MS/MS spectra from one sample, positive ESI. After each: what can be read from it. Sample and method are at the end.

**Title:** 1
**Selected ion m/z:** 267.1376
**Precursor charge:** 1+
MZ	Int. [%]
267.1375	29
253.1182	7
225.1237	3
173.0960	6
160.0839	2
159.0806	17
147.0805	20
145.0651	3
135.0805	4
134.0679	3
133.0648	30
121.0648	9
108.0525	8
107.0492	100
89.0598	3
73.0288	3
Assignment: Likely formula C18H18O2 ([M+H]+, ion C18H19O2+). Confidence 0.78. RT = 3.1 min.
Structure candidates for C18H18O2 [M+H]+, most likely first: 0.08 4b,5,6,10b,11,12-hexahydrochrysene-2,8-diol, Oc1ccc2c(c1)CCC1c3ccc(O)cc3CCC21; 0.05 Oc1ccc2c(c1)CCC1(C2)Cc2ccc(O)cc2C1; 0.04 Oc1ccc2c(c1)CC1(CC2)Cc2ccc(O)cc2C1; 0.83 not listed
Assigned peaks: 267.1375: C18H19O2+ precursor; 173.0960: C12H13O+; 159.0806: C11H11O+; 147.0805: C10H11O+; 133.0648: C9H9O+; 121.0648: C8H9O+; 107.0492: C7H7O+

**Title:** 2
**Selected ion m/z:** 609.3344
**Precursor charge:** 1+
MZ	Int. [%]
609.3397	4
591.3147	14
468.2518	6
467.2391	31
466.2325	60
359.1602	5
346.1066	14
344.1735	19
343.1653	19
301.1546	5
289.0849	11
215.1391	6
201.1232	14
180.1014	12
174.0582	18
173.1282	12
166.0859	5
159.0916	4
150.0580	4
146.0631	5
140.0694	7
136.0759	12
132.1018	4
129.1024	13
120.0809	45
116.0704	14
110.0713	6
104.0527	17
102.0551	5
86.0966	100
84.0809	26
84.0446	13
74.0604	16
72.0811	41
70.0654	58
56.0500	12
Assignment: Low-mass fragments fit 116.0704 C5H10NO2+, 102.0551 C4H8NO2+, 86.0966 C5H12N+, 84.0809 C5H10N+, 84.0446 C4H6NO+, 74.0604 C3H8NO+, 72.0811 C4H10N+, 70.0654 C4H8N+, 56.0500 C3H6N+. RT = 3.0 min

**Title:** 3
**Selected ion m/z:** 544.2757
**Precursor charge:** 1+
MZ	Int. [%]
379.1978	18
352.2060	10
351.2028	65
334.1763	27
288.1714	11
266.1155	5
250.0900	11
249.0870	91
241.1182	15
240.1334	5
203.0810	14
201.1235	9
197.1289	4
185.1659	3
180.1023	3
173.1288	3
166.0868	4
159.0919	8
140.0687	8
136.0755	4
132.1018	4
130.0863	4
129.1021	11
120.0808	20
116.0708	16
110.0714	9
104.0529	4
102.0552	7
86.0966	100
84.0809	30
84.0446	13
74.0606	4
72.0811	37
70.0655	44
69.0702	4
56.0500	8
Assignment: Low-mass fragments fit 116.0708 C5H10NO2+, 102.0552 C4H8NO2+, 86.0966 C5H12N+, 84.0809 C5H10N+, 84.0446 C4H6NO+, 72.0811 C4H10N+, 70.0655 C4H8N+, 56.0500 C3H6N+. RT = 3.0 min

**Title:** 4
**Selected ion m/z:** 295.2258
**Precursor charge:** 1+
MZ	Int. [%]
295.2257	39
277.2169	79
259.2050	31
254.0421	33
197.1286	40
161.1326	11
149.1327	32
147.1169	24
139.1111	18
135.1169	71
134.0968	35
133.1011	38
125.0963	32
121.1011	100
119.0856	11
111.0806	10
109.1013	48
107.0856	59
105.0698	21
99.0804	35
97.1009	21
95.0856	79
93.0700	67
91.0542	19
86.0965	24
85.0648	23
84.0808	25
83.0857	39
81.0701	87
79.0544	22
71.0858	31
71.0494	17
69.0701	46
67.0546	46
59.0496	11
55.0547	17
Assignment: Losses from the precursor: H2O to 277.2169, 2 H2O to 259.2050. Low-mass fragments fit 161.1326 C12H17+, 149.1327 C11H17+, 147.1169 C11H15+, 135.1169 C10H15+, 133.1011 C10H13+, 121.1011 C9H13+, 119.0856 C9H11+, 109.1013 C8H13+, 107.0856 C8H11+, 105.0698 C8H9+, 97.1009 C7H13+, 95.0856 C7H11+, 93.0700 C7H9+, 91.0542 C7H7+, 86.0965 C5H12N+, 84.0808 C5H10N+, 83.0857 C6H11+, 81.0701 C6H9+, 79.0544 C6H7+, 71.0858 C5H11+, 69.0701 C5H9+, 67.0546 C5H7+, 59.0496 C3H7O+, 55.0547 C4H7+. RT = 3.0 min

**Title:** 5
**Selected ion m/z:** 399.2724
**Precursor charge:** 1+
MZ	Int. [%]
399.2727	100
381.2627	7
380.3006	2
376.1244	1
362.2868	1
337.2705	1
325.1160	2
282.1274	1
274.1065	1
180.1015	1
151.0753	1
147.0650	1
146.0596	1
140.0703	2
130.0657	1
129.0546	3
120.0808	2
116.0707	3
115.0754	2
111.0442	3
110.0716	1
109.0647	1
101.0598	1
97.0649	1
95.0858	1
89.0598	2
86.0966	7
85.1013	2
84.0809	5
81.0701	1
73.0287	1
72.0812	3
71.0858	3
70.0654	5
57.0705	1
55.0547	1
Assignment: Losses from the precursor: H2O to 381.2627. Low-mass fragments fit 130.0657 C9H8N+, 116.0707 C5H10NO2+, 95.0858 C7H11+, 89.0598 C4H9O2+, 86.0966 C5H12N+, 85.1013 C6H13+, 84.0809 C5H10N+, 81.0701 C6H9+, 73.0287 C3H5O2+, 72.0812 C4H10N+, 71.0858 C5H11+, 70.0654 C4H8N+, 57.0705 C4H9+, 55.0547 C4H7+. RT = 3.1 min

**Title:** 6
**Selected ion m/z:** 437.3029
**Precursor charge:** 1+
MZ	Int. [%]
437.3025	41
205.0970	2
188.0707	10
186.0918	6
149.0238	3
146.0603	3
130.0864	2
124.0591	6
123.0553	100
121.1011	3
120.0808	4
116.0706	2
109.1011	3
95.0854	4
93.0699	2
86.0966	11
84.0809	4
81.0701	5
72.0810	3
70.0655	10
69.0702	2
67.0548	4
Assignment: Low-mass fragments fit 86.0966 C5H12N+, 70.0655 C4H8N+. Ranked ion formulas (unconfirmed): C24H41N2O5+ (score 0.17, explains 95%). RT = 3.0 min

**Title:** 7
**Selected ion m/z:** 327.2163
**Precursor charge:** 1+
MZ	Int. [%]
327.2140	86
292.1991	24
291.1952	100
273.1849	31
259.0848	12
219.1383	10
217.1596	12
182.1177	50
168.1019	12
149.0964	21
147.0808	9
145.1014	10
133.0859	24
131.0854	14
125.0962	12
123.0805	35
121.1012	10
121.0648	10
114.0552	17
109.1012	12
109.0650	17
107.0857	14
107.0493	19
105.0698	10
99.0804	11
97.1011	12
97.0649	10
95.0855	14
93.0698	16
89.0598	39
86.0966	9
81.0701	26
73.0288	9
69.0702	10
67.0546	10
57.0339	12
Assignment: Tentative composition C18H31O5+. Confidence 0.53. RT = 3.2 min.
Assigned peaks: 327.2140: C18H31O5+ precursor; 291.1952: C18H27O3+; 273.1849: C18H25O2+; 217.1596: C15H21O+; 149.0964: C10H13O+; 147.0808: C10H11O+; 145.1014: C11H13+; 131.0854: C10H11+; 125.0962: C8H13O+; 123.0805: C8H11O+; 121.1012: C9H13+; 121.0648: C8H9O+; 109.1012: C8H13+; 109.0650: C7H9O+; 107.0857: C8H11+; 107.0493: C7H7O+; 105.0698: C8H9+; 99.0804: C6H11O+; 97.1011: C7H13+; 97.0649: C6H9O+; 95.0855: C7H11+; 93.0698: C7H9+; 81.0701: C6H9+; 73.0288: C3H5O2+; 69.0702: C5H9+; 67.0546: C5H7+; 57.0339: C3H5O+

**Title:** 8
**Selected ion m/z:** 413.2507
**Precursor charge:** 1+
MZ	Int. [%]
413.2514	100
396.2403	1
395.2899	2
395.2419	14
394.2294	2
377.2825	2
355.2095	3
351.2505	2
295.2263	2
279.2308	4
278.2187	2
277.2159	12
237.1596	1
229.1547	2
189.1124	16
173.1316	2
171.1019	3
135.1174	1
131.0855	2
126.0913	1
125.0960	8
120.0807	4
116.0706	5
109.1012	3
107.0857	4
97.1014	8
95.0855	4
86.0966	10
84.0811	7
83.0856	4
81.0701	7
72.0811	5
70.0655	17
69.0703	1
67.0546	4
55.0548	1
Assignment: Losses from the precursor: H2O to 395.2419. Low-mass fragments fit 135.1174 C10H15+, 131.0855 C10H11+, 116.0706 C5H10NO2+, 109.1012 C8H13+, 107.0857 C8H11+, 97.1014 C7H13+, 95.0855 C7H11+, 86.0966 C5H12N+, 84.0811 C5H10N+, 83.0856 C6H11+, 81.0701 C6H9+, 72.0811 C4H10N+, 70.0655 C4H8N+, 69.0703 C5H9+, 67.0546 C5H7+, 55.0548 C4H7+. RT = 3.1 min

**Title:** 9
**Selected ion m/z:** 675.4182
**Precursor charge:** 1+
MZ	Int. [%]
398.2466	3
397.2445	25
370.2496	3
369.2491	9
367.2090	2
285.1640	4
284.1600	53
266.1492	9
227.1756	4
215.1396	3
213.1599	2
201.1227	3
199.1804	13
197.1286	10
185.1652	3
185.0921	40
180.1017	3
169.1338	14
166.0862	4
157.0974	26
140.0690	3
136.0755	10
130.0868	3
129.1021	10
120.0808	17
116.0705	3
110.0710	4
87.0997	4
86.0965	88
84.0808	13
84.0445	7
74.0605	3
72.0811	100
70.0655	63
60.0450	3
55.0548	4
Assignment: Low-mass fragments fit 86.0965 C5H12N+, 84.0808 C5H10N+, 84.0445 C4H6NO+, 72.0811 C4H10N+, 70.0655 C4H8N+. RT = 3.1 min

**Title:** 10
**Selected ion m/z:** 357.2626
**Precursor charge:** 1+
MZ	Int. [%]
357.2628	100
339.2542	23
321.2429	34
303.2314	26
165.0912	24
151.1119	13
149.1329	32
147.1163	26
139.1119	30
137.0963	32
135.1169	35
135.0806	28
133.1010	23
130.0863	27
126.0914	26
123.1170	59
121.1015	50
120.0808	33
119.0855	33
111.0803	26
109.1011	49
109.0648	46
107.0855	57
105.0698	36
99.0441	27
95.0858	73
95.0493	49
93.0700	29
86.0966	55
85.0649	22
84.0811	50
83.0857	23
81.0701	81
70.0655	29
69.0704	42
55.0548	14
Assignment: Losses from the precursor: H2O to 339.2542, 2 H2O to 321.2429, 3 H2O to 303.2314. Low-mass fragments fit 149.1329 C11H17+, 135.1169 C10H15+, 133.1010 C10H13+, 123.1170 C9H15+, 121.1015 C9H13+, 119.0855 C9H11+, 109.1011 C8H13+, 107.0855 C8H11+, 105.0698 C8H9+, 95.0858 C7H11+, 93.0700 C7H9+, 86.0966 C5H12N+, 84.0811 C5H10N+, 83.0857 C6H11+, 81.0701 C6H9+, 70.0655 C4H8N+, 69.0704 C5H9+, 55.0548 C4H7+. Ranked ion formulas (unconfirmed): C21H33N4O+ (score 0.14, explains 96%). RT = 3.1 min

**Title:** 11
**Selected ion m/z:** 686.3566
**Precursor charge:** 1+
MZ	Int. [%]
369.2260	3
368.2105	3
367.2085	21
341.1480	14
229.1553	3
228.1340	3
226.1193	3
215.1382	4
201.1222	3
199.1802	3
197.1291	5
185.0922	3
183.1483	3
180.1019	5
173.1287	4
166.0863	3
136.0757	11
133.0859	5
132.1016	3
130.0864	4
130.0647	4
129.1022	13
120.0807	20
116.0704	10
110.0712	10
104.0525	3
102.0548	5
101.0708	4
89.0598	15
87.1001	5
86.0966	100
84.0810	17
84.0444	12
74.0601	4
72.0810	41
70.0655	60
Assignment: Low-mass fragments fit 116.0704 C5H10NO2+, 102.0548 C4H8NO2+, 89.0598 C4H9O2+, 86.0966 C5H12N+, 84.0810 C5H10N+, 84.0444 C4H6NO+, 72.0810 C4H10N+, 70.0655 C4H8N+. RT = 3.0 min

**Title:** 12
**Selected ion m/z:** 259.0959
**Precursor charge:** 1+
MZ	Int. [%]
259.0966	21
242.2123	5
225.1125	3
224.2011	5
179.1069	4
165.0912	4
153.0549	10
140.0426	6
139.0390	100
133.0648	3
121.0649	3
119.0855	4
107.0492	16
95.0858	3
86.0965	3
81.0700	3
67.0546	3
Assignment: Likely formula C15H14O4 ([M+H]+, ion C15H15O4+). Confidence 0.87. RT = 3.0 min.
Structure candidates for C15H14O4 [M+H]+, most likely first: 0.13 Apigeniflavan, Oc1ccc(C2CCc3c(O)cc(O)cc3O2)cc1; 0.11 5'-Hydroxyequol, Oc1ccc(C2COc3cc(O)cc(O)c3C2)cc1; 0.76 not listed
Assigned peaks: 259.0966: C15H15O4+ precursor; 153.0549: C8H9O3+; 139.0390: C7H7O3+; 107.0492: C7H7O+

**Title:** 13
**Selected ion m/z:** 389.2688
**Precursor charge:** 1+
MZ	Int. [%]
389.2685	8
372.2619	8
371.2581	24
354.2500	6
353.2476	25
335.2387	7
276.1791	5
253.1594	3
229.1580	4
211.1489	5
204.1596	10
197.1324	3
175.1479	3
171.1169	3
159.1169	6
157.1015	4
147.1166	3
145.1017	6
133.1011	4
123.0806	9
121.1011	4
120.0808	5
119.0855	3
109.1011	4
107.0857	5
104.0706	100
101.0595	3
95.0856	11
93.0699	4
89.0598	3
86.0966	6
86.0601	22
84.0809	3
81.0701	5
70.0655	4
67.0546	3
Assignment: Tentative composition C24H37O4+. Much of the strong signal is not assigned to this ion. RT = 3.1 min

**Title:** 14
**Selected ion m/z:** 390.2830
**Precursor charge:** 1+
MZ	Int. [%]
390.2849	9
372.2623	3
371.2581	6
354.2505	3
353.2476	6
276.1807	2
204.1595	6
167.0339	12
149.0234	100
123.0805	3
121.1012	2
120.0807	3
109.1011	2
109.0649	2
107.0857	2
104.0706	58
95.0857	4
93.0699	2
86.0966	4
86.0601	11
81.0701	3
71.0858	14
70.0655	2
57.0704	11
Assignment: Low-mass fragments fit 104.0706 C4H10NO2+, 86.0601 C4H8NO+, 71.0858 C5H11+, 57.0704 C4H9+. RT = 3.1 min

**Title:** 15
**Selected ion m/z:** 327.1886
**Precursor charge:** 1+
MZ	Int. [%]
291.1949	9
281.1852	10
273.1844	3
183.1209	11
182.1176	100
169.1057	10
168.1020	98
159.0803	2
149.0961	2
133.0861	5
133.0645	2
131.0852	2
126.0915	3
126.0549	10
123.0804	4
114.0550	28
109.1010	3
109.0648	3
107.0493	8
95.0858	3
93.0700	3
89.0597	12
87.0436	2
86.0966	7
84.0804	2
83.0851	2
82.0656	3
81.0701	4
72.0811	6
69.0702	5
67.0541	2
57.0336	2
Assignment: Likely formula C16H26N2O5 ([M+H]+, ion C16H27N2O5+). Confidence 0.70. RT = 3.1 min.
Assigned peaks: 281.1852: C15H25N2O3+; 182.1176: C10H16NO2+; 168.1020: C9H14NO2+; 133.0861: C6H13O3+; 126.0549: C6H8NO2+; 114.0550: C5H8NO2+; 107.0493: C7H7O+; 89.0597: C4H9O2+; 86.0966: C5H12N+; 72.0811: C4H10N+; 69.0702: C5H9+

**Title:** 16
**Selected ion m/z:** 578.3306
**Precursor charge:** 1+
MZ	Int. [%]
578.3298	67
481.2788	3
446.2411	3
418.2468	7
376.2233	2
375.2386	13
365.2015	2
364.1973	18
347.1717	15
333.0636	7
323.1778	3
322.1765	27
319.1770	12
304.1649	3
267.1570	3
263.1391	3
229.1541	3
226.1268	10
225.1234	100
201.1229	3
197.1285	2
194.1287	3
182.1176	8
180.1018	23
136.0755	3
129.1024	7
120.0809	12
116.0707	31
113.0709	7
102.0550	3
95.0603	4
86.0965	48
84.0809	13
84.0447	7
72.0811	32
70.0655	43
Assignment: Low-mass fragments fit 116.0707 C5H10NO2+, 113.0709 C5H9N2O+, 86.0965 C5H12N+, 84.0809 C5H10N+, 84.0447 C4H6NO+, 72.0811 C4H10N+, 70.0655 C4H8N+. RT = 3.1 min

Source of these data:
Sample origin: Mus musculus
Acquired on: QExactive
Material: feces
Strain: DBA/2J
Time: 1 week
Dataset: Mouse Paroxetine administration
